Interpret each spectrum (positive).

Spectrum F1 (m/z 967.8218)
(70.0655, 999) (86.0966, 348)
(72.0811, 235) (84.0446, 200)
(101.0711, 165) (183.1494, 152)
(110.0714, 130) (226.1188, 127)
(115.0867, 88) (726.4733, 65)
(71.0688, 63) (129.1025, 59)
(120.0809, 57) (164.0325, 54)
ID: Fragments with one fitting formula: 129.1025 C6H13N2O+, 115.0867 C5H11N2O+, 110.0714 C5H8N3+, 101.0711 C4H9N2O+, 86.0966 C5H12N+, 84.0446 C4H6NO+, 72.0811 C4H10N+, 70.0655 C4H8N+. Commonly read as 86.0966 (leucine or isoleucine immonium), 84.0446 (glutamate or glutamine fragment), 70.0655 (proline immonium), though other structures fit. tR 4.0 min.

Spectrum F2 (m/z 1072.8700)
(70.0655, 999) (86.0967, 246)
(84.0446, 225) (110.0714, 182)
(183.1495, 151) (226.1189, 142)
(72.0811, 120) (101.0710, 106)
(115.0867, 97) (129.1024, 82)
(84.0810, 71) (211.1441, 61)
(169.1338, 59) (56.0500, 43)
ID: Fragments with one fitting formula: 129.1024 C6H13N2O+, 115.0867 C5H11N2O+, 110.0714 C5H8N3+, 101.0710 C4H9N2O+, 86.0967 C5H12N+, 84.0446 C4H6NO+, 72.0811 C4H10N+, 70.0655 C4H8N+. Commonly read as 110.0714 (histidine immonium), 86.0967 (leucine or isoleucine immonium), 84.0446 (glutamate or glutamine fragment), though other structures fit. tR 4.5 min.

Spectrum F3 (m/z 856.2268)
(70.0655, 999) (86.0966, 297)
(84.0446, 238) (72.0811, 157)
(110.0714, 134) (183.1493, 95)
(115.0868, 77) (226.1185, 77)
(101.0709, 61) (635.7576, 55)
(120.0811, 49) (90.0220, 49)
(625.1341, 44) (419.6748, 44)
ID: Fragments with one fitting formula: 115.0868 C5H11N2O+, 110.0714 C5H8N3+, 101.0709 C4H9N2O+, 86.0966 C5H12N+, 84.0446 C4H6NO+, 72.0811 C4H10N+, 70.0655 C4H8N+. Commonly read as 86.0966 (leucine or isoleucine immonium), 84.0446 (glutamate or glutamine fragment), 70.0655 (proline immonium), though other structures fit. tR 4.7 min.

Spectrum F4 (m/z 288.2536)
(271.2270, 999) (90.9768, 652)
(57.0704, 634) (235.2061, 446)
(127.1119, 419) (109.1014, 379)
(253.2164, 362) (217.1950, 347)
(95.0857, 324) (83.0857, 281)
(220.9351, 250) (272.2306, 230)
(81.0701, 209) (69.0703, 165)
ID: Fragments: 271.2270 C16H31O3+, 235.2061 C16H27O+, 57.0704 C4H9+. C16H34NO3+; most likely C16H30O3 as [M+NH4]+. No structure assigned. tR 5.4 min.

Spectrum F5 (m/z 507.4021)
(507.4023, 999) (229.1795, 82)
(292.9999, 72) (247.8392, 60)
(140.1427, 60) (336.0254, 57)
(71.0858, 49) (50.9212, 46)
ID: Best ion formula, uncertain: C29H56NaO5+. Another ion of the same compound would help confirm this. tR 6.2 min.

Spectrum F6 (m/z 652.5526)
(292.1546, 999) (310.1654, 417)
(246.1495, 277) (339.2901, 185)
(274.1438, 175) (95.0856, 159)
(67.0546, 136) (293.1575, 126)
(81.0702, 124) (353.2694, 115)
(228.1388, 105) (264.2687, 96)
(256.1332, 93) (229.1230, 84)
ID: Fragment formulas: 339.2901 C21H39O3+, 310.1654 C16H24NO5+, 292.1546 C16H22NO4+, 246.1495 C15H20NO2+. Best ion formula, uncertain: C39H74NO6+. tR 7.2 min.

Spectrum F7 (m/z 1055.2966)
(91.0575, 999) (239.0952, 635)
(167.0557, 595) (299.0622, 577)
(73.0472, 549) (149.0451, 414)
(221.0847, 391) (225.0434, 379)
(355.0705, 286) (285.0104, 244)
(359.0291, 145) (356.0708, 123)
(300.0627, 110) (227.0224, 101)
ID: Reads as siloxane background ion. tR 7.3 min.

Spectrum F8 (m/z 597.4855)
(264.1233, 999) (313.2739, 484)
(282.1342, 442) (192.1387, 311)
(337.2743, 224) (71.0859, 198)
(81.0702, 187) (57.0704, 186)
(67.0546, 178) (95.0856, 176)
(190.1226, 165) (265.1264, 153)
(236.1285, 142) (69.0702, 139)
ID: Formula candidates: C34H65N2O6+, score 0.31. Fragments with one fitting formula: 95.0856 C7H11+, 81.0702 C6H9+, 71.0859 C5H11+, 69.0702 C5H9+, 67.0546 C5H7+, 57.0704 C4H9+. tR 7.5 min.

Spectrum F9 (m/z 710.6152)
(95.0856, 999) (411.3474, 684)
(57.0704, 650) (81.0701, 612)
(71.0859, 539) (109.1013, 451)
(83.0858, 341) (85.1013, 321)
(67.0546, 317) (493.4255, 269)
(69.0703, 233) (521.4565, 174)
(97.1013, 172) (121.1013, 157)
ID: Fragments with one fitting formula: 109.1013 C8H13+, 95.0856 C7H11+, 85.1013 C6H13+, 83.0858 C6H11+, 81.0701 C6H9+, 71.0859 C5H11+, 67.0546 C5H7+, 57.0704 C4H9+. tR 8.0 min.

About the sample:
Species: Homo sapiens
Mass spectrometer: Q Exactive
Sample: material: human milk
Keywords: Human milk, Breastmilk
Accession: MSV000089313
